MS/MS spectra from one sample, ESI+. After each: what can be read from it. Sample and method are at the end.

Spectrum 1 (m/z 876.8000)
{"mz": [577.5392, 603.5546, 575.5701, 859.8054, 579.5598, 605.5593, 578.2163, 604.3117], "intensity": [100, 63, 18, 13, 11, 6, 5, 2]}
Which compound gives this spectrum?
Ion formula C55H106NO6+; adduct and structure open. This scan alone may not settle the call. Retention time: 4290 s.

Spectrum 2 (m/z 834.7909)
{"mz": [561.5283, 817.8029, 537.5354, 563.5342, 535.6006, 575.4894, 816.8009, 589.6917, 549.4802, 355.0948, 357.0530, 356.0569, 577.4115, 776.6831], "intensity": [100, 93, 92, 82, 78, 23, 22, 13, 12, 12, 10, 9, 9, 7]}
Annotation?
Tentative composition C53H104NO5+. Retention time: 4291 s.

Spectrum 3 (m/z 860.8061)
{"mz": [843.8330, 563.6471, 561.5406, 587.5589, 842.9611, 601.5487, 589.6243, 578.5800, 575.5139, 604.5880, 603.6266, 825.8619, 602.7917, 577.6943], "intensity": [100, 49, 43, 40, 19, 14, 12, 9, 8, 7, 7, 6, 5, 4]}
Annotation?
Tentative composition C55H106NO5+. This scan alone may not settle the call. Retention time: 4294 s.

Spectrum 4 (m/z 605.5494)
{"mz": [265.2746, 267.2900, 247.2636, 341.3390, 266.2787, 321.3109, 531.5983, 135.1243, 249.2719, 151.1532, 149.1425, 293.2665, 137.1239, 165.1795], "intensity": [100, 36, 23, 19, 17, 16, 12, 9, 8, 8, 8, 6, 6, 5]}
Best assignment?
Ion formula C39H73O4+; adduct and structure open. This scan alone may not settle the call. Some main peaks are unassigned, so the spectrum may be mixed. Retention time: 4297 s.

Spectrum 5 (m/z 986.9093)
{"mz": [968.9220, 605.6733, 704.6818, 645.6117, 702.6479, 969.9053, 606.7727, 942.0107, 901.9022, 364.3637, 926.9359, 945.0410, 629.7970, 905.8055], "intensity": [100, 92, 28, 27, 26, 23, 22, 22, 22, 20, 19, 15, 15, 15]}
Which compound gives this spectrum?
Tentative composition C63H120NO6+. Retention time: 4299 s.

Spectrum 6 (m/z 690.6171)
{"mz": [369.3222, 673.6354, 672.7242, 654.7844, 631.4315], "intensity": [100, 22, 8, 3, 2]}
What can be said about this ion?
Tentative composition C47H80NO2+. This scan alone may not settle the call. Some main peaks are unassigned, so the spectrum may be mixed. Retention time: 4299 s.

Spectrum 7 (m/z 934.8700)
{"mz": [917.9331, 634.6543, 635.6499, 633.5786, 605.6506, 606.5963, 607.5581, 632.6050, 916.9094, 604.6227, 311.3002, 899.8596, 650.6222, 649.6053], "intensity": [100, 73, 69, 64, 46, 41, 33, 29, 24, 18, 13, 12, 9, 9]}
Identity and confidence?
Tentative composition C59H114NO6+. What was isolated is the M+2 isotope of that ion. Retention time: 4302 s.

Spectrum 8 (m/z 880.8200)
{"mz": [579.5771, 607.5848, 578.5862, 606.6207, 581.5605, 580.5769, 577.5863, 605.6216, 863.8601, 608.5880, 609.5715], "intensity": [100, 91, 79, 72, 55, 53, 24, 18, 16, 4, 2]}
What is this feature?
Tentative composition C55H108NO6+. What was isolated is the M+2 isotope of that ion. Retention time: 4313 s.

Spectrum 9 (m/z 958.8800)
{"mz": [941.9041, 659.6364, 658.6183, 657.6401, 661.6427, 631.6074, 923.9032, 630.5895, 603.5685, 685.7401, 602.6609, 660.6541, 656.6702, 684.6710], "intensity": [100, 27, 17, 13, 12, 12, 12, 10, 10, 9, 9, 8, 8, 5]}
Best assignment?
Tentative composition C61H116NO6+. Some main peaks are unassigned, so the spectrum may be mixed. Retention time: 4314 s.

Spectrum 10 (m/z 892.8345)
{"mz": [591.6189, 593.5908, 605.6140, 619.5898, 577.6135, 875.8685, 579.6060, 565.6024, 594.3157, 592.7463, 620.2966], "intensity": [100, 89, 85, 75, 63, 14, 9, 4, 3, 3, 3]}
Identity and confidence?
Tentative composition C56H110NO6+. This scan alone may not settle the call. Retention time: 4315 s.

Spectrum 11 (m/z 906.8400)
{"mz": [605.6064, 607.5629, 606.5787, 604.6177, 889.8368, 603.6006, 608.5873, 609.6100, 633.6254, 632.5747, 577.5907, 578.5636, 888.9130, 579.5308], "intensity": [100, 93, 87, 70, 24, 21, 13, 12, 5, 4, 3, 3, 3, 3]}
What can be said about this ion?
Tentative composition C57H110NO6+. What was isolated is the M+2 isotope of that ion. Retention time: 4316 s.

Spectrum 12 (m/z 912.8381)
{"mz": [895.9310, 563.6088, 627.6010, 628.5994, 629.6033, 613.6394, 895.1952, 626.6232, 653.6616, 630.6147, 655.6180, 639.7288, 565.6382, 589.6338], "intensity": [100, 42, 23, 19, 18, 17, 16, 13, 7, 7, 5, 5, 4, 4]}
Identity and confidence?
Tentative composition C59H110NO5+. This scan alone may not settle the call. Retention time: 4318 s.

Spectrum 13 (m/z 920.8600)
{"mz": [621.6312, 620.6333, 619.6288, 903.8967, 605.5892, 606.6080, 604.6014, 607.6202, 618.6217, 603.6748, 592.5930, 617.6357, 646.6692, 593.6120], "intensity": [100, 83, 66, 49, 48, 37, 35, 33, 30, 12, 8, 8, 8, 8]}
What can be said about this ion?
Tentative composition C58H112NO6+. What was isolated is the M+2 isotope of that ion. Retention time: 4320 s.

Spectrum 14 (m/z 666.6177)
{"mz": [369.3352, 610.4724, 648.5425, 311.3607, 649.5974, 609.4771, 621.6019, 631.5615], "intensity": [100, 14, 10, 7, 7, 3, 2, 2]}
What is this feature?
Tentative composition C45H80NO2+. This scan alone may not settle the call. Some main peaks are unassigned, so the spectrum may be mixed. Retention time: 4324 s.

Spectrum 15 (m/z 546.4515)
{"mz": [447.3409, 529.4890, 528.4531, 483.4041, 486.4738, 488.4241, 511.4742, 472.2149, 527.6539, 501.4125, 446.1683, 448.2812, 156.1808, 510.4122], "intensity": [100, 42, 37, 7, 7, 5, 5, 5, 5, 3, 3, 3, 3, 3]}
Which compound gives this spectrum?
Tentative composition C34H60NO4+. This scan alone may not settle the call. Some main peaks are unassigned, so the spectrum may be mixed. Retention time: 4325 s.

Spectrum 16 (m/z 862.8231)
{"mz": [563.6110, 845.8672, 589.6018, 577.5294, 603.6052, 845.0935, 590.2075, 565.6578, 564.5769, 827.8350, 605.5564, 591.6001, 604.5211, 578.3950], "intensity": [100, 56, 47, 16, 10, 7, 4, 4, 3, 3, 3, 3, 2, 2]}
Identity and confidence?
Tentative composition C55H108NO5+. Retention time: 4327 s.

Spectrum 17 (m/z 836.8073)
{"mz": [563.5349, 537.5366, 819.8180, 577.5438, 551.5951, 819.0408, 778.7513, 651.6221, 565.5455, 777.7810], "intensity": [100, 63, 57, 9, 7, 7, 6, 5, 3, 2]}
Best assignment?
Tentative composition C53H106NO5+. This scan alone may not settle the call. Retention time: 4327 s.

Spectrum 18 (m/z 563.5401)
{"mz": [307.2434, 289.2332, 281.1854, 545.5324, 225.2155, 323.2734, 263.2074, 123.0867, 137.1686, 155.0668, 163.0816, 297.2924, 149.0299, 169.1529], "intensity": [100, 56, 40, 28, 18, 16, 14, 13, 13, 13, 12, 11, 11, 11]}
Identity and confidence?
Tentative composition C37H71O3+. Some main peaks are unassigned, so the spectrum may be mixed. Retention time: 4328 s.

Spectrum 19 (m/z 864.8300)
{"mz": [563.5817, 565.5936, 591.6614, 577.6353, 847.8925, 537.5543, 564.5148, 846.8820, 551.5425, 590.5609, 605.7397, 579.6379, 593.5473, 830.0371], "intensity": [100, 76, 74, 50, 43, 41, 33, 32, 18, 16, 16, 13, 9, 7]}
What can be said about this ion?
Tentative composition C55H108NO5+. What was isolated is the M+2 isotope of that ion. Retention time: 4330 s.

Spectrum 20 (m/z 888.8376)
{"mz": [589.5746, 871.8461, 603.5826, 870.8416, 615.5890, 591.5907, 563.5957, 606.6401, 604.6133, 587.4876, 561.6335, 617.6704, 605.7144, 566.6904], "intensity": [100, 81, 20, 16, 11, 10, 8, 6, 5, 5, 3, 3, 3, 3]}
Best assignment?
Tentative composition C57H110NO5+. Retention time: 4332 s.

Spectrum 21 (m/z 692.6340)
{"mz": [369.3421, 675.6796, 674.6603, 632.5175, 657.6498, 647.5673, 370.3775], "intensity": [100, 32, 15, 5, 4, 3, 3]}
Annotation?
Tentative composition C47H82NO2+. This scan alone may not settle the call. Retention time: 4341 s.

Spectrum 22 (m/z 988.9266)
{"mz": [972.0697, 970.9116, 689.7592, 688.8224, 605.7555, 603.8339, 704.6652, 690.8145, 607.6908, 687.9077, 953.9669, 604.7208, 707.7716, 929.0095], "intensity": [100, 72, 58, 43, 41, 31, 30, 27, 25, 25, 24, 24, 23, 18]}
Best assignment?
Ion formula C63H122NO6+; adduct and structure open. Retention time: 4344 s.

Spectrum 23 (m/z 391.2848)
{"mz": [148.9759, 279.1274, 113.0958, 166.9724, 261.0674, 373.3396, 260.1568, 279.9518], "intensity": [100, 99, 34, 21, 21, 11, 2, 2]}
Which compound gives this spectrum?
Tentative composition C24H39O4+. This scan alone may not settle the call. Some main peaks are unassigned, so the spectrum may be mixed. Retention time: 4348 s.

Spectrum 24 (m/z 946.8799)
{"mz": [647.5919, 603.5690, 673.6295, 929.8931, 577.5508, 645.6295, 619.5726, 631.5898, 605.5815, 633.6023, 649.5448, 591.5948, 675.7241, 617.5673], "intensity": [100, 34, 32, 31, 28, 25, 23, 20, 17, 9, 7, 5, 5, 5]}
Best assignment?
Ion formula C60H116NO6+; adduct and structure open. Retention time: 4358 s.

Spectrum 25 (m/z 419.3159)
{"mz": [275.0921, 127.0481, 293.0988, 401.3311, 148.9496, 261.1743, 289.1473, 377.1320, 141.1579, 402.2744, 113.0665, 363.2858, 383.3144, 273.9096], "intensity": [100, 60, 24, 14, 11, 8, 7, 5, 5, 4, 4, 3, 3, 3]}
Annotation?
Ion formula C26H43O4+; adduct and structure open. This scan alone may not settle the call. Some main peaks are unassigned, so the spectrum may be mixed. Retention time: 4364 s.

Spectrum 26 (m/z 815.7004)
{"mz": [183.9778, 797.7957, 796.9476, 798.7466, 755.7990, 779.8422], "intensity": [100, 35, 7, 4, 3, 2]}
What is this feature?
Tentative composition C47H96N2O6P+. Retention time: 4366 s.

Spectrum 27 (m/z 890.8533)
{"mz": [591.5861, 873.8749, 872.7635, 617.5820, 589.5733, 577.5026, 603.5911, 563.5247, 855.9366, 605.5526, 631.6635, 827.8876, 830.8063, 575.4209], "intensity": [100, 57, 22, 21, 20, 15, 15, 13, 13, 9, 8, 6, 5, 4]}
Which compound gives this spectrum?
Tentative composition C57H112NO5+. Some main peaks are unassigned, so the spectrum may be mixed. Retention time: 4368 s.

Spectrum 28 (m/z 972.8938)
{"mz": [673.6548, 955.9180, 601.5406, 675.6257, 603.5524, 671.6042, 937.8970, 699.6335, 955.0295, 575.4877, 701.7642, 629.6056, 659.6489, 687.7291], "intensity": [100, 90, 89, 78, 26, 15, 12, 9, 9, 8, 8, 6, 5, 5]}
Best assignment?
Ion formula C62H118NO6+; adduct and structure open. Retention time: 4370 s.

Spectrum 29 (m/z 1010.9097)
{"mz": [993.9542, 689.6819, 627.5814, 709.6722, 737.6868, 661.6642, 625.6052, 992.9362, 687.6757, 711.6562, 663.6709, 976.0415, 287.2544, 653.6097], "intensity": [100, 81, 20, 19, 11, 9, 8, 7, 7, 6, 5, 5, 5, 3], "ion": ["", "C46H89O3+", "", "C45H89O5+", "", "C48H85+", "", "", "", "", "", "", "", ""]}
Best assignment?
Tentative composition C65H120NO6+. Likely class: Glycerolipids. Retention time: 4371 s.

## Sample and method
Organism: Mus musculus
MS platform: LTQ Orbitrap Velos
This injection: material: lung; treatment: mock infection (PBS); method: lipidomics LC-MS/MS positive mode, LTQ Orbitrap Velos; time: 2 days
Title: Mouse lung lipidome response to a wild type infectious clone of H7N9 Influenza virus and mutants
Tags: omics, lipidomics, H7N9
